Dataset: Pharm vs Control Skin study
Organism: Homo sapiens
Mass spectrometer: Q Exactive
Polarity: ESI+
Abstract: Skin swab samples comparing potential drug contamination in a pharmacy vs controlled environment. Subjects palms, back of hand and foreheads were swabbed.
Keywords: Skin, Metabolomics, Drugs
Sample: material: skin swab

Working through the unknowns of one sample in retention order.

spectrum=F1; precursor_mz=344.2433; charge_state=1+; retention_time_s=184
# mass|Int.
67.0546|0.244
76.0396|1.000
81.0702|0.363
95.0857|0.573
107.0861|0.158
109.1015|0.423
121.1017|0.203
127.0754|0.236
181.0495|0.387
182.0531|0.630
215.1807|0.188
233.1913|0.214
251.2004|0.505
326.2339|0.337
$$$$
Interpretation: Ion C18H34NO5+, likely [M+H]+ of C18H33NO5; structure open. Class: Carboxylic acids and derivatives. Confidence 0.90.
Structure candidates for C18H33NO5 [M+H]+, most likely first: 0.13 O=C(O)CNC(=O)CCCCCCCCC(=O)CCCCCCO (in silico) | 0.87 not listed
Fragment ions: 67.0546 = C5H7+ | 76.0396 = C2H6NO2+ | 81.0702 = C6H9+ | 95.0857 = C7H11+ | 107.0861 = C8H11+ | 109.1015 = C8H13+ | 121.1017 = C9H13+ | 127.0754 = C7H11O2+ | 181.0495 = C9H9O4+ | 215.1807 = C16H23+ | 233.1913 = C16H25O+ | 251.2004 = C16H27O2+ | 326.2339 = C18H32NO4+

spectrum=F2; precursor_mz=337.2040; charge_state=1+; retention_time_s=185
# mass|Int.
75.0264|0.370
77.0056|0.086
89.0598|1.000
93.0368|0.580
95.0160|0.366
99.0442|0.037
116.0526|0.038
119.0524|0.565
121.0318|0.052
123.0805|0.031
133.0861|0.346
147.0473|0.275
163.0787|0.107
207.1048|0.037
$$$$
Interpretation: Small ions: 133.0861 C6H13O3+, 89.0598 C4H9O2+. Possible markers: 133.0861 (polyethylene glycol unit), 89.0598 (polyethylene glycol unit).

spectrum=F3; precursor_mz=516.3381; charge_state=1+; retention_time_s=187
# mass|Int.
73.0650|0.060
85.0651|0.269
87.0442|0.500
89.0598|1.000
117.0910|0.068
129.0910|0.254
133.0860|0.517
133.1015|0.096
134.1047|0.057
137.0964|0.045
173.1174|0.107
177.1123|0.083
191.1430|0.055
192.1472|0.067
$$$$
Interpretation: [M+NH4]+ of C23H46O11; best candidate, uncertain: C=CCOCCOCCOCCOCCOCCOCCOCCOCCOCCOCCO. Class: Organooxygen compounds. Confidence 0.60.
Structure candidates for C23H46O11 [M+NH4]+, most likely first: 0.60 C=CCOCCOCCOCCOCCOCCOCCOCCOCCOCCOCCO | 0.40 not listed
Fragment ions: 73.0650 = C4H9O+ | 85.0651 = C5H9O+ | 87.0442 = C4H7O2+ | 89.0598 = C4H9O2+ | 117.0910 = C6H13O2+ | 129.0910 = C7H13O2+ | 133.0860 = C6H13O3+ | 133.1015 = C10H13+ | 137.0964 = C9H13O+ | 173.1174 = C9H17O3+ | 177.1123 = C8H17O4+ | 191.1430 = C13H19O+

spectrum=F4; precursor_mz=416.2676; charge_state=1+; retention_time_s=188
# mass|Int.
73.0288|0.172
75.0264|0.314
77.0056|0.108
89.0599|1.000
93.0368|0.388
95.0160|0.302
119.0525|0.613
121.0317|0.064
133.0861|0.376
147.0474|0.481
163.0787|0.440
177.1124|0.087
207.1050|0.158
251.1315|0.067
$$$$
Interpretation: Small ions: 133.0861 C6H13O3+, 89.0599 C4H9O2+, 73.0288 C3H5O2+. Possible markers: 133.0861 (polyethylene glycol unit), 89.0599 (polyethylene glycol unit).

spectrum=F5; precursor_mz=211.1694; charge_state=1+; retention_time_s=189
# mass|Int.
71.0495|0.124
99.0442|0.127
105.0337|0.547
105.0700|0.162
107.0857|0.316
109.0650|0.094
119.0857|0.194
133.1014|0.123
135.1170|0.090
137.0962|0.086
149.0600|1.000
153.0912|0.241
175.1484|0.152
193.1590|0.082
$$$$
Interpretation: Ion C13H23O2+, likely [M+H]+ of C13H22O2; structure open.

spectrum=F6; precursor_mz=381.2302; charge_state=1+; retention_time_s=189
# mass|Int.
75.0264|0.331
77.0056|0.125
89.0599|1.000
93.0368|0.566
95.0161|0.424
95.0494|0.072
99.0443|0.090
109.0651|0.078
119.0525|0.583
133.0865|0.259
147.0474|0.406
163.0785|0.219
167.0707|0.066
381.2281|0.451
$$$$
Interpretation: Small ions: 167.0707 C9H11O3+, 133.0865 C6H13O3+, 109.0651 C7H9O+, 99.0443 C5H7O2+, 95.0494 C6H7O+, 89.0599 C4H9O2+. Possible markers: 133.0865 (polyethylene glycol unit), 89.0599 (polyethylene glycol unit). Ranked ion formulas (unconfirmed): C18H37O6S+ (score 0.39, explains 95%).

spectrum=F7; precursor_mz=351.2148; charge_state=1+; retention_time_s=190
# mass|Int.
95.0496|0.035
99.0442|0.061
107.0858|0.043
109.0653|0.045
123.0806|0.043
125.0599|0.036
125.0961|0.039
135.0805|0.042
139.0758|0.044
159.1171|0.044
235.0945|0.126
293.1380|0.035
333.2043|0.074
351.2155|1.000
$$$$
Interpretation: Tentative composition C18H32NaO5+. This ion alone may not settle the call. Confidence 0.73.
Fragment ions: 95.0496 = C6H7O+ | 99.0442 = C5H7O2+ | 107.0858 = C8H11+ | 109.0653 = C7H9O+ | 123.0806 = C8H11O+ | 125.0599 = C7H9O2+ | 125.0961 = C8H13O+ | 135.0805 = C9H11O+ | 139.0758 = C8H11O2+ | 159.1171 = C12H15+ | 235.0945 = C11H16NaO4+ | 333.2043 = C18H30NaO4+ | 351.2155 = C18H32NaO5+ precursor

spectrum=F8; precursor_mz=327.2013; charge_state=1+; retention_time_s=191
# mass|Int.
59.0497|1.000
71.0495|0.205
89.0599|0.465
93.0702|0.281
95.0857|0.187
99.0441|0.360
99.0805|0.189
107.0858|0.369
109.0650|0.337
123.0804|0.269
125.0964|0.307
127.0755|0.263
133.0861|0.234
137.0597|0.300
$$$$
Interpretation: [M+H]+ of C14H30O8; best candidate, uncertain: heptaethylene glycol, OCCOCCOCCOCCOCCOCCOCCO. A better scan would help confirm this. Confidence 0.54.
Structure candidates for C14H30O8 [M+H]+, most likely first: 0.54 heptaethylene glycol, OCCOCCOCCOCCOCCOCCOCCO | 0.05 COCCOCC(COCCO)(COCCO)COCCO | 0.03 COCCOCCOC(COCCO)COCCOCCO | 0.38 not listed
Fragment ions: 59.0497 = C3H7O+ | 71.0495 = C4H7O+ | 89.0599 = C4H9O2+ | 93.0702 = C7H9+ | 95.0857 = C7H11+ | 99.0441 = C5H7O2+ | 99.0805 = C6H11O+ | 107.0858 = C8H11+ | 109.0650 = C7H9O+ | 123.0804 = C8H11O+ | 125.0964 = C8H13O+ | 127.0755 = C7H11O2+ | 133.0861 = C6H13O3+ | 137.0597 = C8H9O2+
